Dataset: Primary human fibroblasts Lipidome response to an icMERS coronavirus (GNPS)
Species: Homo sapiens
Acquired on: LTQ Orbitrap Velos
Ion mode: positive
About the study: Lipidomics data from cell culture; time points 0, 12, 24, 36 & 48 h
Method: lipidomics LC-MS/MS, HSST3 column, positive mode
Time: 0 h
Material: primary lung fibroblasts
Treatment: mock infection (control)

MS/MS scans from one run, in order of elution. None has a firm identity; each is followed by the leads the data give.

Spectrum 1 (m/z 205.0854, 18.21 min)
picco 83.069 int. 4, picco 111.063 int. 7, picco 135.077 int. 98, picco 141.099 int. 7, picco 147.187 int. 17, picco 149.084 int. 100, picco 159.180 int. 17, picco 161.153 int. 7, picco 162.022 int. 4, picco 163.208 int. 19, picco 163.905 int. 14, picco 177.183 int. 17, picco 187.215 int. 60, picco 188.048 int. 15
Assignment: Composition C12H13O3+; not identified further. This scan alone may not settle the call. Some main peaks are unassigned, so the spectrum may be mixed.

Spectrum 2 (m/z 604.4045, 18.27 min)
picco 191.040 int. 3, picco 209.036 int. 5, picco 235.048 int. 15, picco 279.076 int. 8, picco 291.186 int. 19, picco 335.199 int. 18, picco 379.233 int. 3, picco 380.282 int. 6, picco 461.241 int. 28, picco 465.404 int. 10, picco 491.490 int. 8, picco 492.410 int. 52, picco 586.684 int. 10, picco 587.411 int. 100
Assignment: Ion formula probably C31H58NO10+. This scan alone may not settle the call. Some main peaks are unassigned, so the spectrum may be mixed.

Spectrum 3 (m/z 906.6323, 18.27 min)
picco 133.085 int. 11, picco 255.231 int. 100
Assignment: Ion C44H92NO17+, likely [M+NH4]+ of C44H88O17; structure open. (p = 0.84).
Candidates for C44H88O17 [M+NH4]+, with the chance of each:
- CCCCCCCCCCCCCC(=O)OCCOCCOCCOCCOCCOCCOCCOCCOCCOCCOCCOCCOCCOCCOCCO (51%)
- something else (49%)
Peak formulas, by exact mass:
- 133.085: C6H13O3+
- 255.231: C16H31O2+

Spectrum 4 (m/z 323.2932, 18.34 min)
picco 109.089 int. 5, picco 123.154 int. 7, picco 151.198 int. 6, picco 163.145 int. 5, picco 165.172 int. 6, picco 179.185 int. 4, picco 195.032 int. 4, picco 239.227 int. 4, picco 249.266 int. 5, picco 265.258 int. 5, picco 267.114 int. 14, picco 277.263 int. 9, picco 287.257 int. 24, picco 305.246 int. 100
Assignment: Composition C21H39O2+; not identified further. This scan alone may not settle the call. Some main peaks are unassigned, so the spectrum may be mixed.

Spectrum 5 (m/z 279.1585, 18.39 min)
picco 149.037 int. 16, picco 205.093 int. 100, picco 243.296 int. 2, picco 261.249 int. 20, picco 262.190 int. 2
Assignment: Composition C16H23O4+; not identified further. This scan alone may not settle the call. Some main peaks are unassigned, so the spectrum may be mixed.

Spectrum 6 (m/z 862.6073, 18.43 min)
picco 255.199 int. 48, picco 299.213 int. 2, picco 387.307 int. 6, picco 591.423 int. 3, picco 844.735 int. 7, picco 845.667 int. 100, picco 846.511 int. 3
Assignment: Ion formula probably C42H88NO16+. This scan alone may not settle the call. Some main peaks are unassigned, so the spectrum may be mixed.

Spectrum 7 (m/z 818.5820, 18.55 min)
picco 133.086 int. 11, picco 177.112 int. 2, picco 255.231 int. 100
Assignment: Likely CCCCCCCCCCCCCC(=O)OCCOCCOCCOCCOCCOCCOCCOCCOCCOCCOCCOCCOCCO or a close isomer (C40H80O15, [M+NH4]+). Likely class: Fatty Acyls. This scan alone may not settle the call. (p = 0.73).
Candidates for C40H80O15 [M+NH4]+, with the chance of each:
- CCCCCCCCCCCCCC(=O)OCCOCCOCCOCCOCCOCCOCCOCCOCCOCCOCCOCCOCCO (73%)
- something else (27%)
Peak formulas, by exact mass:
- 133.086: C6H13O3+
- 255.231: C16H31O2+

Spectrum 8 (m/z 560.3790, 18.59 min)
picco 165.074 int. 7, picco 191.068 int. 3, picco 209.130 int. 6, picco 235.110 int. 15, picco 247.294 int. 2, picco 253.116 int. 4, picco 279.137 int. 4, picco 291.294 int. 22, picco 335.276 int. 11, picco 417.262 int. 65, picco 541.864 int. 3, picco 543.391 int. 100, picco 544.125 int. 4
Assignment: Ion formula probably C29H54NO9+. This scan alone may not settle the call. Some main peaks are unassigned, so the spectrum may be mixed.

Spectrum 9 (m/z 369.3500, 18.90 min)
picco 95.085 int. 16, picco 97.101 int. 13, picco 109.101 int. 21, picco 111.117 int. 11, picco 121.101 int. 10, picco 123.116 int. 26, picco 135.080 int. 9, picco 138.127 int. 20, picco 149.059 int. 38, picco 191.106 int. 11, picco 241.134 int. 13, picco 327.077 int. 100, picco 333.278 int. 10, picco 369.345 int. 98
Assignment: Low-mass fragments fit 138.127 C9H16N+, 123.116 C9H15+, 121.101 C9H13+, 111.117 C8H15+, 109.101 C8H13+, 97.101 C7H13+, 95.085 C7H11+.

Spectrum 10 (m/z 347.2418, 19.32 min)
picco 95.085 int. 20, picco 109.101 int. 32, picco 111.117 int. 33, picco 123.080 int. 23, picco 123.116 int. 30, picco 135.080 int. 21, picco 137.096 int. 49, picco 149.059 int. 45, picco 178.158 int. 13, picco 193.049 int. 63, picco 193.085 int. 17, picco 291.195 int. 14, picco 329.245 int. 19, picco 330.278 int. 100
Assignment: Low-mass fragments fit 123.116 C9H15+, 111.117 C8H15+, 109.101 C8H13+, 95.085 C7H11+.

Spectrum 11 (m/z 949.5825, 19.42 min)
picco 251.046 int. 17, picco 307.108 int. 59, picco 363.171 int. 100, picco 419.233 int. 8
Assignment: Ion formula probably C56H87O8P2+. (p = 0.68).
Candidates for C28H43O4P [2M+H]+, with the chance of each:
- bis(2,4-ditert-butylphenyl) hydrogen phosphate, CC(C)(C)c1ccc(OP(=O)(O)Oc2ccc(C(C)(C)C)cc2C(C)(C)C)c(C(C)(C)C)c1 (30%)
- something else (70%)
Peak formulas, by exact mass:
- 251.046: C12H12O4P+
- 307.108: C16H20O4P+

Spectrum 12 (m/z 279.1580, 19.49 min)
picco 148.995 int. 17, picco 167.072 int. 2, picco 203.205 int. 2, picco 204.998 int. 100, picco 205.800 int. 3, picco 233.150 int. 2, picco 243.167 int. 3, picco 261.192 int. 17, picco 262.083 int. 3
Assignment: Composition C16H23O4+; not identified further. This scan alone may not settle the call. Some main peaks are unassigned, so the spectrum may be mixed.

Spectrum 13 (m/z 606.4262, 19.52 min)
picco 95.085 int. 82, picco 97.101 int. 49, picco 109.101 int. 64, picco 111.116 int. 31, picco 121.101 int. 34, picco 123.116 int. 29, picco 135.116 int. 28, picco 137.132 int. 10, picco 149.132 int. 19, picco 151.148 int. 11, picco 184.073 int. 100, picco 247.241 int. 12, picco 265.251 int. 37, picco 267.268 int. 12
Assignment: Tentative formulas, best first: C35H61NO5P+ 0.16. Low-mass fragments fit 151.148 C11H19+, 149.132 C11H17+, 137.132 C10H17+, 135.116 C10H15+, 123.116 C9H15+, 121.101 C9H13+, 111.116 C8H15+, 109.101 C8H13+, 97.101 C7H13+, 95.085 C7H11+.

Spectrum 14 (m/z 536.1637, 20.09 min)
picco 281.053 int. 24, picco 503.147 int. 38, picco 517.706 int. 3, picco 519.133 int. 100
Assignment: Likely siloxane background ion. This scan alone may not settle the call. (p = 0.93)

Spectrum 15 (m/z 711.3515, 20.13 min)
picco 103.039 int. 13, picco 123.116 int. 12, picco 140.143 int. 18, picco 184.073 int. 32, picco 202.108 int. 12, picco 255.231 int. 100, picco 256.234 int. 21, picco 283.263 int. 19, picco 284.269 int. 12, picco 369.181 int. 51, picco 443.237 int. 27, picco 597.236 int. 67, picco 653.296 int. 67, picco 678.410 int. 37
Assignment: Low-mass fragments fit 140.143 C9H18N+, 123.116 C9H15+, 103.039 C4H7O3+.

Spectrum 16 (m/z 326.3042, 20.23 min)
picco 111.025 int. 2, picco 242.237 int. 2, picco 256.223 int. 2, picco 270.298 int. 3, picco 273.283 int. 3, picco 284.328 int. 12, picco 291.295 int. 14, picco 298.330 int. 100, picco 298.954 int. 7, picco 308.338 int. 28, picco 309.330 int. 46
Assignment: Ion formula probably C20H40NO2+. Some main peaks are unassigned, so the spectrum may be mixed.

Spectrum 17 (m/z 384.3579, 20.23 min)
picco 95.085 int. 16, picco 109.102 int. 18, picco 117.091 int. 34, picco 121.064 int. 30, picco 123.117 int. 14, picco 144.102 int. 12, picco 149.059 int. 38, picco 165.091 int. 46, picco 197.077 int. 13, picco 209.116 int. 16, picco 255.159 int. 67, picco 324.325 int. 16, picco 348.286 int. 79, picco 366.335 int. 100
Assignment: Low-mass fragments fit 144.102 C7H14NO2+, 123.117 C9H15+, 109.102 C8H13+, 95.085 C7H11+.

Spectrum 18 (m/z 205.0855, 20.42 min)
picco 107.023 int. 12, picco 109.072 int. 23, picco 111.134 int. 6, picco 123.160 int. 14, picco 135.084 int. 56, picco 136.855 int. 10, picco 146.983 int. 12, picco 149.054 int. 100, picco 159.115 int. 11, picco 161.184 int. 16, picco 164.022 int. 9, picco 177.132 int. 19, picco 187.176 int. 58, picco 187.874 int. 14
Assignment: Composition C12H13O3+; not identified further. This scan alone may not settle the call. Some main peaks are unassigned, so the spectrum may be mixed.

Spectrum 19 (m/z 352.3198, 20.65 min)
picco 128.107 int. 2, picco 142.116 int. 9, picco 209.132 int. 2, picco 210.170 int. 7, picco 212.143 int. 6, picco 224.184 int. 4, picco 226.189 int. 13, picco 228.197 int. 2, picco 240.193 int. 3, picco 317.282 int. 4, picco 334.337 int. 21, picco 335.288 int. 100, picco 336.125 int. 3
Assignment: Ion formula probably C22H42NO2+.

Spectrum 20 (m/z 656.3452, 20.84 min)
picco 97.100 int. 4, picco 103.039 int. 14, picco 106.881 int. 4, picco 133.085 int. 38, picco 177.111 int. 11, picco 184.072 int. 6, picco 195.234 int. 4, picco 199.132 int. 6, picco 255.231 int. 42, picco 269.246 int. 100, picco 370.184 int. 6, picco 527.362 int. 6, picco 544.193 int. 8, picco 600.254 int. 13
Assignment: Tentative formulas, best first: C29H54NO15+ 0.09. Low-mass fragments fit 103.039 C4H7O3+.

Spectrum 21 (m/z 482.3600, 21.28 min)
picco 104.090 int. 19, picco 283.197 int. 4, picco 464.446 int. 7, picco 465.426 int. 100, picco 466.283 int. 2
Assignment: Composition C24H53NO6P+; not identified further. This scan alone may not settle the call. Some main peaks are unassigned, so the spectrum may be mixed.

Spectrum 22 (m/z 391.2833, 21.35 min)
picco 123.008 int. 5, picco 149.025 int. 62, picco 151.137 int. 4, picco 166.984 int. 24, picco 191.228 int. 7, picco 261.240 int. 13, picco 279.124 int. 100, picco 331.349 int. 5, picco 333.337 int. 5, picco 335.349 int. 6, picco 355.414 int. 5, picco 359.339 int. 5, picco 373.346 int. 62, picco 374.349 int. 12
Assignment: Ion formula probably C24H39O4+. This scan alone may not settle the call. Some main peaks are unassigned, so the spectrum may be mixed.

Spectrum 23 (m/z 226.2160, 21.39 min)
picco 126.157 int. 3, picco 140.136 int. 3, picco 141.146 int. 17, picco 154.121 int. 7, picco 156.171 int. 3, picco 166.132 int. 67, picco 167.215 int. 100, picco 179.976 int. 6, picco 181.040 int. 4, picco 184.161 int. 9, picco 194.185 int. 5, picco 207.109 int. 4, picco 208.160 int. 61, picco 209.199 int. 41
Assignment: Ion formula probably C14H28NO+. This scan alone may not settle the call. Some main peaks are unassigned, so the spectrum may be mixed.

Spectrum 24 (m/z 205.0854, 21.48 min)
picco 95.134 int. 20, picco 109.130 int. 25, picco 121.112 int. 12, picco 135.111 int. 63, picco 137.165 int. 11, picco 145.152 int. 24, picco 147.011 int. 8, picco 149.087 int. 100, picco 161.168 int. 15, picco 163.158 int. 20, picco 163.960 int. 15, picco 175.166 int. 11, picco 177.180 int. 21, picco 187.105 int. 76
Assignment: Composition C12H13O3+; not identified further. This scan alone may not settle the call. Some main peaks are unassigned, so the spectrum may be mixed.

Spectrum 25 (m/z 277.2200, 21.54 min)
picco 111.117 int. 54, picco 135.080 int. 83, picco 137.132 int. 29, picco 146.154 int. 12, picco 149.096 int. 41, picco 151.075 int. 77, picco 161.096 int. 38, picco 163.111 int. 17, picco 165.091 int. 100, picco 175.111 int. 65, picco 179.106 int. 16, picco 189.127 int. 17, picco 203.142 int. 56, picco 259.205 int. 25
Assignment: Not annotated.

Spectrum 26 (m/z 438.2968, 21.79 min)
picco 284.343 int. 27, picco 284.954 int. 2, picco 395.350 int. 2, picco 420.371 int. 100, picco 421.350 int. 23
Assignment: Composition C21H45NO6P+; not identified further. This scan alone may not settle the call. Some main peaks are unassigned, so the spectrum may be mixed.

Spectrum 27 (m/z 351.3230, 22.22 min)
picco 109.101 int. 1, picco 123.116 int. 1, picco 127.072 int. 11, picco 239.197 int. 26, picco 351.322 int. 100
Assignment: Ion C19H39N6+, likely [M+H]+ of C19H38N6; structure open. (p = 0.80).
Candidates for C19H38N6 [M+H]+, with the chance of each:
- CC(C)(C)CC(C)(C)Nc1nc(N)nc(NC(C)(C)CC(C)(C)C)n1 (in silico) (18%)
- something else (82%)
Peak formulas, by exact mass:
- 239.197: C11H23N6+ (loss of C8H16)
- 351.322: C19H39N6+ (precursor)

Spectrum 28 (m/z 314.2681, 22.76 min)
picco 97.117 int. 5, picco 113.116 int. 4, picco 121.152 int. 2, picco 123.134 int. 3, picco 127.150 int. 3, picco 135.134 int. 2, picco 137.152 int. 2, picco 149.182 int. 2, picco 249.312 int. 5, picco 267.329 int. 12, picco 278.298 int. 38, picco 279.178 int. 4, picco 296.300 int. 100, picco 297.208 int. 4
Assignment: Composition C18H36NO3+; not identified further. This scan alone may not settle the call. Some main peaks are unassigned, so the spectrum may be mixed.

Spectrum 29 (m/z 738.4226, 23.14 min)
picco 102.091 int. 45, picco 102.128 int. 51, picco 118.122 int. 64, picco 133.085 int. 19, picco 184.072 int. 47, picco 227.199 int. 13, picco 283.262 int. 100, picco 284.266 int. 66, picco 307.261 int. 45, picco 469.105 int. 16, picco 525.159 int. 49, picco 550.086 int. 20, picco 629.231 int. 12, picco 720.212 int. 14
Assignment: Low-mass fragments fit 118.122 C6H16NO+, 102.128 C6H16N+.
